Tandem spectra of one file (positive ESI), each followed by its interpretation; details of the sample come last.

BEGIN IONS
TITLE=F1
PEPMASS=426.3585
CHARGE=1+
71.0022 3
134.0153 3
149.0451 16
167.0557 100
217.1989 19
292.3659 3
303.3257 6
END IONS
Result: Reads as siloxane background ion. tR 14.4 min.

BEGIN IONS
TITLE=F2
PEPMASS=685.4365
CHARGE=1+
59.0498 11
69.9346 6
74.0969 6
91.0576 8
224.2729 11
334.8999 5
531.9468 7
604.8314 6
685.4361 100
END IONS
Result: Composition C42H63NaO4P+; not identified further. This ion alone may not settle the call. tR 14.4 min.

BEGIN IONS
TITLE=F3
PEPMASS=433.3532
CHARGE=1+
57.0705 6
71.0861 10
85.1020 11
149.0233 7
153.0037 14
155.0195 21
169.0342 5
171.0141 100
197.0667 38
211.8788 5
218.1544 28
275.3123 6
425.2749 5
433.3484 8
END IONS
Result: Small ions: 85.1020 C6H13+, 71.0861 C5H11+, 57.0705 C4H9+. No formula scored well. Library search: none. tR 14.4 min.

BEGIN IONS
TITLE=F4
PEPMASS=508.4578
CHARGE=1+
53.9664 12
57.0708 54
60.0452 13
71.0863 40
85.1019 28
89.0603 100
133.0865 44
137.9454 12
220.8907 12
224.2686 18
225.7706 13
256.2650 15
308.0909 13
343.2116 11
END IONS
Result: Ion C28H62NO6+, likely [M+NH4]+ of C28H58O6; structure open. Class: Organooxygen compounds. tR 14.5 min.
Peaks: 57.0708 C4H9+; 71.0863 C5H11+; 85.1019 C6H13+; 256.2650 C16H34NO+
Candidates for C28H58O6 [M+NH4]+, with the chance of each: 0.49 2-[2-[2-[2-(2-octadecoxyethoxy)ethoxy]ethoxy]ethoxy]ethanol, CCCCCCCCCCCCCCCCCCOCCOCCOCCOCCOCCO; 0.51 other

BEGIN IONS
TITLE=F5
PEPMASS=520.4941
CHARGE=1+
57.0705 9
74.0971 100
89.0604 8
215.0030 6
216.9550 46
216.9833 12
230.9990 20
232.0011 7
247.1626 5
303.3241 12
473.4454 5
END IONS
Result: Small ions: 89.0604 C4H9O2+, 74.0971 C4H12N+, 57.0705 C4H9+. No formula scored well. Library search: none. tR 14.5 min.

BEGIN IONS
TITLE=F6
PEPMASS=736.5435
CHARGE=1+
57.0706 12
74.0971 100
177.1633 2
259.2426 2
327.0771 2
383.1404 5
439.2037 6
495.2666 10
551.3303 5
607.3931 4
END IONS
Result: Small ions: 74.0971 C4H12N+, 57.0706 C4H9+. No formula scored well. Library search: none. tR 14.6 min.

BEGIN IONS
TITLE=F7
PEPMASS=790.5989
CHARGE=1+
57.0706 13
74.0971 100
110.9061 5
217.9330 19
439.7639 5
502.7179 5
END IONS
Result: Small ions: 74.0971 C4H12N+, 57.0706 C4H9+. No formula scored well. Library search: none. tR 14.6 min.

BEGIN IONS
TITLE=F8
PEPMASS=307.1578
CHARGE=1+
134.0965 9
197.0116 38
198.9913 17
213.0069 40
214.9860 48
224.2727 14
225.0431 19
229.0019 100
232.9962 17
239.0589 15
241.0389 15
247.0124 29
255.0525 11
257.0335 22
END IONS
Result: Small ions: 134.0965 C9H12N+. No formula scored well. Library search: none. tR 14.8 min.

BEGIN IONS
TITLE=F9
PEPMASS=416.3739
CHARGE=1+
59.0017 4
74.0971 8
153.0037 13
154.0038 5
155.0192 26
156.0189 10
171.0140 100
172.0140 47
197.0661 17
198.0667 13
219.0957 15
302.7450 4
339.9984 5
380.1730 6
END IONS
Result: Tentative composition C24H50NO4+. Some main peaks are unassigned, so the spectrum may be mixed. tR 14.9 min.

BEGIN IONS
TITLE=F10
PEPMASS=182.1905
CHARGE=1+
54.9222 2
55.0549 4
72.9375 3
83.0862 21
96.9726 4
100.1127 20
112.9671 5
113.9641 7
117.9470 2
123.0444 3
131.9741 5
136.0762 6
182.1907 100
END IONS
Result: Tentative composition C12H24N+. The call may need more than this one scan. tR 15.1 min.
Peaks: 55.0549 C4H7+; 83.0862 C6H11+ (C6H13N lost); 100.1127 C6H14N+ (C6H10 lost); 182.1907 C12H24N+ precursor

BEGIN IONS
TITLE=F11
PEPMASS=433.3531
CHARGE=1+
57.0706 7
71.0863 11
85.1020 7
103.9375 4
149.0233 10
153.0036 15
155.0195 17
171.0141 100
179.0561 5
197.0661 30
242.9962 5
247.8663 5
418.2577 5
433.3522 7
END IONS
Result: Small ions: 85.1020 C6H13+, 71.0863 C5H11+, 57.0706 C4H9+. No formula scored well. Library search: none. tR 15.1 min.

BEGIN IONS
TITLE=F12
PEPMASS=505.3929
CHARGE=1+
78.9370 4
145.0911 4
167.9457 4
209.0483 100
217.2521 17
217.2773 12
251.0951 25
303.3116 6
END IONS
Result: Formula candidates: C28H57O5S+ 0.14. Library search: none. tR 15.1 min.

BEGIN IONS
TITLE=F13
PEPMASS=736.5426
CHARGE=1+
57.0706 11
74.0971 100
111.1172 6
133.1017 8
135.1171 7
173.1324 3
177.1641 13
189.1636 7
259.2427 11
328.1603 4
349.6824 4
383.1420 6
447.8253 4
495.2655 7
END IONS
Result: Small ions: 135.1171 C10H15+, 133.1017 C10H13+, 111.1172 C8H15+, 74.0971 C4H12N+, 57.0706 C4H9+. No formula scored well. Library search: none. tR 15.1 min.

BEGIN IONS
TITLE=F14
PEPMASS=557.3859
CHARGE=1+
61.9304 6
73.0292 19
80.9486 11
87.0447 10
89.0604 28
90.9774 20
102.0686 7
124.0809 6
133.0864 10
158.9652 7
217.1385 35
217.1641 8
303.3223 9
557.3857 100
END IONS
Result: Small ions: 133.0864 C6H13O3+, 89.0604 C4H9O2+, 87.0447 C4H7O2+, 73.0292 C3H5O2+. No formula scored well. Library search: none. tR 15.2 min.

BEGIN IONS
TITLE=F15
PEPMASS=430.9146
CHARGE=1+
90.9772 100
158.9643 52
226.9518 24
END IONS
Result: Likely salt cluster ion: C6H6O12Na7+. tR 15.2 min.

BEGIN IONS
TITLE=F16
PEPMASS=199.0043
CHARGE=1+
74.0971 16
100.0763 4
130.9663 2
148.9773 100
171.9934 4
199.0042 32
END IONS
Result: Reads as inorganic or metal-containing ion. tR 15.2 min.

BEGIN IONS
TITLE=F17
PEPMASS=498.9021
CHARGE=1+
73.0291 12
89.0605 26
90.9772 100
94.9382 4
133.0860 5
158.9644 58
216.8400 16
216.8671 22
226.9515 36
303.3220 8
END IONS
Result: Likely salt cluster ion: C7H3O10F6Na6+. tR 15.2 min.

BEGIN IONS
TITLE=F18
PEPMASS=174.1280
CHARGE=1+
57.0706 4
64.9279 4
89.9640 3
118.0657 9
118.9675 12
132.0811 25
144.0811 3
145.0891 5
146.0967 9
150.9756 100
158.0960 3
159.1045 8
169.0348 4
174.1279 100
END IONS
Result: Composition C12H16N+; not identified further. tR 15.2 min.

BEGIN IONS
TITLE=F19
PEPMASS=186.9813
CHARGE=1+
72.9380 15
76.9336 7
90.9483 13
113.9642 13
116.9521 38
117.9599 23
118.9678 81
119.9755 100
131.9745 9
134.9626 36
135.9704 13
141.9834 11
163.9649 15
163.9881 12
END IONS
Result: Reads as inorganic or metal-containing ion. tR 15.3 min.

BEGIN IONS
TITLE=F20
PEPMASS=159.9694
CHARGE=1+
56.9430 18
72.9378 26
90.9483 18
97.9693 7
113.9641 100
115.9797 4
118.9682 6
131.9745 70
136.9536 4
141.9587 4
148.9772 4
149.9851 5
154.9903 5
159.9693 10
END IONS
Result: Reads as inorganic or metal-containing ion. tR 15.3 min.

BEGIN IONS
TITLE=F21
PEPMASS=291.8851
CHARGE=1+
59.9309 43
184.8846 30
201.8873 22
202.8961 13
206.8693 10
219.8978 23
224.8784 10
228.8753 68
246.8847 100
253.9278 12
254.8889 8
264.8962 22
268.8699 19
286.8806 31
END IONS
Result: Reads as inorganic or metal-containing ion. tR 15.3 min.

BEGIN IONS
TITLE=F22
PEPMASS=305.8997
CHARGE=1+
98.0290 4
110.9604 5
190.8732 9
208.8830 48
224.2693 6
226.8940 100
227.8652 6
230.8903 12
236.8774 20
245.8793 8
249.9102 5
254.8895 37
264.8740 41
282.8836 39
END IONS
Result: Reads as inorganic or metal-containing ion. tR 15.3 min.

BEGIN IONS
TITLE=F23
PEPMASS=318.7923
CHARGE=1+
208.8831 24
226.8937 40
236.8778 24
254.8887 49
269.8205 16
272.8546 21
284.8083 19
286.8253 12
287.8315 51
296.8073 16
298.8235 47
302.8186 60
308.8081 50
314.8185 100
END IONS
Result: Reads as inorganic or metal-containing ion. tR 15.3 min.

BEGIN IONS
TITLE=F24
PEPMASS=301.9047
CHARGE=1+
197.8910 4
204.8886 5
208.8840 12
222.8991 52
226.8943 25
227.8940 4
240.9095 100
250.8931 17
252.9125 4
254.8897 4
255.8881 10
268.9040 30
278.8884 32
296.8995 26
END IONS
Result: Reads as inorganic or metal-containing ion. tR 15.3 min.

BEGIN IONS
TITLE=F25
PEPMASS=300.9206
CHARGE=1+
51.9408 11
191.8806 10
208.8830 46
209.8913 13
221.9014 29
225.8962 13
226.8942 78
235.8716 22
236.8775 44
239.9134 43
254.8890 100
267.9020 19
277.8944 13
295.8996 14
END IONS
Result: Reads as inorganic or metal-containing ion. tR 15.3 min.

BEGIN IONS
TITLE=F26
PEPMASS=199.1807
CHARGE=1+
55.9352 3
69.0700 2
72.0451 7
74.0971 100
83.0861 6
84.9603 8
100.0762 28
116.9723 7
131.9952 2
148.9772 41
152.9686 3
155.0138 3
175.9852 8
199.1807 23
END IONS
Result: Tentative composition C11H23N2O+. The call may need more than this one scan. tR 15.5 min.
Peaks: 72.0451 C3H6NO+; 74.0971 C4H12N+; 83.0861 C6H11+; 100.0762 C5H10NO+ (C6H13N lost); 199.1807 C11H23N2O+ precursor
Candidates for C11H22N2O [M+H]+, with the chance of each: 0.14 3-cyclohexyl-1,1-diethylurea, CCN(CC)C(=O)NC1CCCCC1; 0.86 other

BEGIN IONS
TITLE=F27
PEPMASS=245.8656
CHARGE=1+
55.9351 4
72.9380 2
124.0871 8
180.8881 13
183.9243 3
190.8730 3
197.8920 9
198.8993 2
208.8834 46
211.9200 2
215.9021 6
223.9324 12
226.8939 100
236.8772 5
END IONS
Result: Reads as inorganic or metal-containing ion. tR 15.7 min.

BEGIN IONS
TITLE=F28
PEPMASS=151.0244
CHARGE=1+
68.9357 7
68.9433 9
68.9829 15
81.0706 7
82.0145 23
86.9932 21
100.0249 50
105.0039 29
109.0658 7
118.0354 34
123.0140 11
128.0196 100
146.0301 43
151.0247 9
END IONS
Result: Reads as inorganic or metal-containing ion. This scan alone may not settle the call. tR 15.8 min.

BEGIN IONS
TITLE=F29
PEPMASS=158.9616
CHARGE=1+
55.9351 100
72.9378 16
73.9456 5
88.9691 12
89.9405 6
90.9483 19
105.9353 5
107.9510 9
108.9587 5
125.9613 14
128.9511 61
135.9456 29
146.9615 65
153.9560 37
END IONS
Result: Reads as inorganic or metal-containing ion. tR 15.8 min.

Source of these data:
MS platform: Q Exactive HF
Sample: run type: pooled QC
Title: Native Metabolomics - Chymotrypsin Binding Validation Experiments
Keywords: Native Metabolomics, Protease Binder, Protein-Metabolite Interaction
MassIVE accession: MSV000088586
